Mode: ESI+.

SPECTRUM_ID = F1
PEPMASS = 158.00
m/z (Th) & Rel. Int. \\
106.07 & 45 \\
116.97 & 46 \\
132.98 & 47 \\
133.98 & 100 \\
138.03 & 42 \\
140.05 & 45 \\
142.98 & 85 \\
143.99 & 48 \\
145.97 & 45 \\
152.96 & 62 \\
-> Likely inorganic or metal-containing ion. Retention 1652 s.

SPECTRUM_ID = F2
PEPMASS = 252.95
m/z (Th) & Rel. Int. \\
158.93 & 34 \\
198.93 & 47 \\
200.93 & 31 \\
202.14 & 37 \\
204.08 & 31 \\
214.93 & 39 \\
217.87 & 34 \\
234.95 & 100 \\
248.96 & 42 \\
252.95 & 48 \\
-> Likely inorganic or metal-containing ion. Retention 1660 s.

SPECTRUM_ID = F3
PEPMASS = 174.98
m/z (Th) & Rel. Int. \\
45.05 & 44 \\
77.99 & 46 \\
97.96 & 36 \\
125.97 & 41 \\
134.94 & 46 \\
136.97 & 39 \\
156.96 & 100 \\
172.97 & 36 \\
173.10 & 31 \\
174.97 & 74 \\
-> Likely inorganic or metal-containing ion. Retention 1670 s.

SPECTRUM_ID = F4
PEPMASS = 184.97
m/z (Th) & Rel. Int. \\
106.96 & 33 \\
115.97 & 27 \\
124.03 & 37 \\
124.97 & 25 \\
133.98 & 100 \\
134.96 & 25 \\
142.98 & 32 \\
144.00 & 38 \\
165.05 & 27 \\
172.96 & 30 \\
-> Likely inorganic or metal-containing ion. Retention 1676 s.

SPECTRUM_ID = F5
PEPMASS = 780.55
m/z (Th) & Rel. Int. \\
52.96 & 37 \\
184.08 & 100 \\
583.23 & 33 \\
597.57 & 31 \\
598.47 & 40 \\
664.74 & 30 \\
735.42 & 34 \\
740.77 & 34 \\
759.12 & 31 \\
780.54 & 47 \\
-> A weak lead: PC 36:5, C44H78NO8P, [M+H]+. Retention 1677 s.

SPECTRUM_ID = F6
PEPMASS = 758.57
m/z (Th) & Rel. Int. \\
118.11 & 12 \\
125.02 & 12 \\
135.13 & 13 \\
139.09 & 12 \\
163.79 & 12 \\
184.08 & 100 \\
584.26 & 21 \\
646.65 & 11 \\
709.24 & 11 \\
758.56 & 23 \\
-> C42H81NO8P+; most likely C42H80NO8P as [M+H]+. No structure assigned. Class: Glycerophospholipids. Retention 1688 s.

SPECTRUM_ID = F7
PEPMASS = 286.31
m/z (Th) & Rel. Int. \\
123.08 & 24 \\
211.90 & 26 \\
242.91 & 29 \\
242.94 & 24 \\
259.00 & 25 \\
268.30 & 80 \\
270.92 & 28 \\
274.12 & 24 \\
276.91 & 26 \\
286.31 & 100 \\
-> Ion formula probably C18H40NO+. Retention 1690 s.

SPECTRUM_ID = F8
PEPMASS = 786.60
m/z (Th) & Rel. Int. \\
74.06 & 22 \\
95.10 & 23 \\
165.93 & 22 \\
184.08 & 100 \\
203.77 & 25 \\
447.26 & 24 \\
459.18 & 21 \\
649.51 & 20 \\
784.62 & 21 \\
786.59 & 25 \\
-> Ion formula probably C44H85NO8P+. Retention 1698 s.

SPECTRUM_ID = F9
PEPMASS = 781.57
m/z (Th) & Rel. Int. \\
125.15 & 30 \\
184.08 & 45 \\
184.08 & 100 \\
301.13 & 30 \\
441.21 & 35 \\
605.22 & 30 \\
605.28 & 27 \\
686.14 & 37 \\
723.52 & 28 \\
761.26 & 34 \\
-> A weak lead: PS 34:0, C40H78NO10P, [M+NH4]+. Retention 1701 s.

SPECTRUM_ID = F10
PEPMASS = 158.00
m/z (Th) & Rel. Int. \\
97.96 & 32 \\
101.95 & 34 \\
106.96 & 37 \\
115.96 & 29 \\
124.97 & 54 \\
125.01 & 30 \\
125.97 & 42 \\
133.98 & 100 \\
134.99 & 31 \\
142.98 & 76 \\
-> Likely inorganic or metal-containing ion. Retention 1713 s.

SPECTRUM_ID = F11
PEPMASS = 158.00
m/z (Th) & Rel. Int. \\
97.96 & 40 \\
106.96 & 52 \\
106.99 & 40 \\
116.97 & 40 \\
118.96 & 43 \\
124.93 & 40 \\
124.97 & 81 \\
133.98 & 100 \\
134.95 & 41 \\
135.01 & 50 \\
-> Likely inorganic or metal-containing ion. Retention 1729 s.

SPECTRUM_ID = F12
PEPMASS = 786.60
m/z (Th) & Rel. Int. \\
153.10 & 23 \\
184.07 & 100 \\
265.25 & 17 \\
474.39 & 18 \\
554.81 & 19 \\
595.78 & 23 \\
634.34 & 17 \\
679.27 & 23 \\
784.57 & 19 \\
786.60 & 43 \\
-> Ion formula probably C44H85NO8P+. Retention 1735 s.

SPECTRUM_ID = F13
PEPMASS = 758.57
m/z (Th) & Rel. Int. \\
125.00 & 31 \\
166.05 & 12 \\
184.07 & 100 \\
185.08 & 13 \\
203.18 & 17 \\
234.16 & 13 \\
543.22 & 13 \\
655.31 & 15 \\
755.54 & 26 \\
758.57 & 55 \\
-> Likely the lipid PC 34:2 (C42H80NO8P, [M+H]+). Retention 1749 s.

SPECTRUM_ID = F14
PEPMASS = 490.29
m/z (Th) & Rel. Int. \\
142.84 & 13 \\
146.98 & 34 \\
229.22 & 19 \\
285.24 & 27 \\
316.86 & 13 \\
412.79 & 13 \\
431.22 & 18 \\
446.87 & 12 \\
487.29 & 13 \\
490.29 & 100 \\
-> A weak lead: LPC 14:0 or its isomer PC O-14:0, C22H46NO7P, [M+Na]+. Retention 1752 s.

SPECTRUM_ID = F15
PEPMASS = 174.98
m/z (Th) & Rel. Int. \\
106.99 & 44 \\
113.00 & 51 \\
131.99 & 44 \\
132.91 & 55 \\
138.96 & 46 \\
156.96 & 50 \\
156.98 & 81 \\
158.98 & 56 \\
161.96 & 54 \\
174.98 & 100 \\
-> Likely inorganic or metal-containing ion. Retention 1765 s.

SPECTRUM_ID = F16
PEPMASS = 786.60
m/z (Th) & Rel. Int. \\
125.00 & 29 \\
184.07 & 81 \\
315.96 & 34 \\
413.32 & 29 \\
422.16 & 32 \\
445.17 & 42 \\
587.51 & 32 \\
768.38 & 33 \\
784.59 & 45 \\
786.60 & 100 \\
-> Ion formula probably C44H85NO8P+. Retention 1766 s.

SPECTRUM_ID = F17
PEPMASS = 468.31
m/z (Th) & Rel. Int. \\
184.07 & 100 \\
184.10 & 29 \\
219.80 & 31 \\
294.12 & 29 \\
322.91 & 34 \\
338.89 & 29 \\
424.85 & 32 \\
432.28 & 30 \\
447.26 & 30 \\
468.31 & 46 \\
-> Ion formula probably C22H47NO7P+. Retention 1771 s.

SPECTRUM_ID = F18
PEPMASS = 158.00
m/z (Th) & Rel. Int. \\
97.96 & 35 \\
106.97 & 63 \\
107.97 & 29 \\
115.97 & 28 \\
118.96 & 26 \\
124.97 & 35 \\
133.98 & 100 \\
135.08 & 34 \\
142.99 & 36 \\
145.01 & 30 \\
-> Likely inorganic or metal-containing ion. Retention 1772 s.

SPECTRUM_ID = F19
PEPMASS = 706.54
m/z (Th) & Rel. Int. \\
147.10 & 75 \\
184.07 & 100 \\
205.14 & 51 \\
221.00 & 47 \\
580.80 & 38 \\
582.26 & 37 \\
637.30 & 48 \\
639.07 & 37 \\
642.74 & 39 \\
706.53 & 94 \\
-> A weak lead: PC 30:0, C38H76NO8P, [M+H]+. Retention 1785 s.

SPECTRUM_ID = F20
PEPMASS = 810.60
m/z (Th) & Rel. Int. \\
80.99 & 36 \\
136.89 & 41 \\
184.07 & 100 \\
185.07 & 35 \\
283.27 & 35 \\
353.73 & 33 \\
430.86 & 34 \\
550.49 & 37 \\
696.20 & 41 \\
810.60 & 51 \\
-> Ion formula probably C46H85NO8P+. Retention 1790 s.

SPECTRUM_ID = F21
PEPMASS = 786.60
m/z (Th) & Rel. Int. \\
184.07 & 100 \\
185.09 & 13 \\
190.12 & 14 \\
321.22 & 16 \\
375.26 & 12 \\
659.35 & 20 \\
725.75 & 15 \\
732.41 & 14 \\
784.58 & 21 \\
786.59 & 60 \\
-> Ion formula probably C44H85NO8P+. Retention 1863 s.

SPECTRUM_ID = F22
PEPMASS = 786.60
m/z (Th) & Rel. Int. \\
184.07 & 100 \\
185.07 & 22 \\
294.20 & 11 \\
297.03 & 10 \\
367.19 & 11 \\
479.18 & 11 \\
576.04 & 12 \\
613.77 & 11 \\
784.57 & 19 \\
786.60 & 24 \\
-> Ion formula probably C44H85NO8P+. Retention 1898 s.

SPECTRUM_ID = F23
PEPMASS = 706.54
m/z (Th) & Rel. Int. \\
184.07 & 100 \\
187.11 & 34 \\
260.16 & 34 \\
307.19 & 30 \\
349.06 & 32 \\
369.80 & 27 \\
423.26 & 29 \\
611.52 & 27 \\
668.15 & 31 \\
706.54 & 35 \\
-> Likely the lipid PC 30:0 (C38H76NO8P, [M+H]+). Retention 1912 s.

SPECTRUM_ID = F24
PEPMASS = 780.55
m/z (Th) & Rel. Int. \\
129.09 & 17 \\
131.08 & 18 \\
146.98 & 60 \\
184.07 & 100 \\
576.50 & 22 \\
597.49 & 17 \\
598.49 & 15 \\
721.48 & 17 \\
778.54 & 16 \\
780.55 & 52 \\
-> A weak lead: PC 36:5, C44H78NO8P, [M+H]+. Retention 1963 s.

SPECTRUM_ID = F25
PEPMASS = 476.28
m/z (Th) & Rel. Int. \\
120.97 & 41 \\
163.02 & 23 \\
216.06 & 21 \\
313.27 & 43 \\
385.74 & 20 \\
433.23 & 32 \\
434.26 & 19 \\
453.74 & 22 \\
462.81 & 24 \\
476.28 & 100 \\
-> Ion formula probably C21H44NNaO7P+. This ion alone may not settle the call. Retention 1970 s.

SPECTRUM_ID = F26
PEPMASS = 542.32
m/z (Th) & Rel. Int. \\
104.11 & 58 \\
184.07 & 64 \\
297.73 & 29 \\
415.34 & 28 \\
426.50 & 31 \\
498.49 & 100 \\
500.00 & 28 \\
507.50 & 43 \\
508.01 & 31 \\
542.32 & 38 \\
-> Ion formula probably C26H50NNaO7P+. This ion alone may not settle the call. Retention 1973 s.

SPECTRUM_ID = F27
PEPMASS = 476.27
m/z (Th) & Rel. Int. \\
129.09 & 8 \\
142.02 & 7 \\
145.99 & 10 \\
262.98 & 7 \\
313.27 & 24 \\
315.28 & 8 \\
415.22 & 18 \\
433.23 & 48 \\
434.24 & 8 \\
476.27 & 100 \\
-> A weak lead: LPE 16:0, C21H44NO7P, [M+Na]+. Retention 2022 s.

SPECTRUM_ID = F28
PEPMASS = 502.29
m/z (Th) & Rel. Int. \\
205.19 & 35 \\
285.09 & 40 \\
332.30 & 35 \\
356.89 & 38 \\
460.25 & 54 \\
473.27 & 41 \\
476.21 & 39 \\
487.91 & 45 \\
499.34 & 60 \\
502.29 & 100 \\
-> Ion formula C23H46NNaO7P+; adduct and structure open. This ion alone may not settle the call. Retention 2032 s.

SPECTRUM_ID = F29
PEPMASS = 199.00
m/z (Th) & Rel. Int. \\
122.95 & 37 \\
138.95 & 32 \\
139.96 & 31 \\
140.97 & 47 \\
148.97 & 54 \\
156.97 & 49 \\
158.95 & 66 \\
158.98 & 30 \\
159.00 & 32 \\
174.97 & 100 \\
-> Likely inorganic or metal-containing ion. Retention 2055 s.

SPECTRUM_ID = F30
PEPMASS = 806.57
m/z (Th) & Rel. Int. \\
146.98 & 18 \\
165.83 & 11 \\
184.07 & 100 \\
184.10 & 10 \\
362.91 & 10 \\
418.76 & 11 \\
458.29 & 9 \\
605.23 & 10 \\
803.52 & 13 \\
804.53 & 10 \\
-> Likely the lipid PC 38:6 (C46H80NO8P, [M+H]+). Retention 2065 s.

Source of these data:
Species: Mus musculus
Mass spectrometer: maXis
Material: brain
Title: Autism MIA mouse model 20140808
Repository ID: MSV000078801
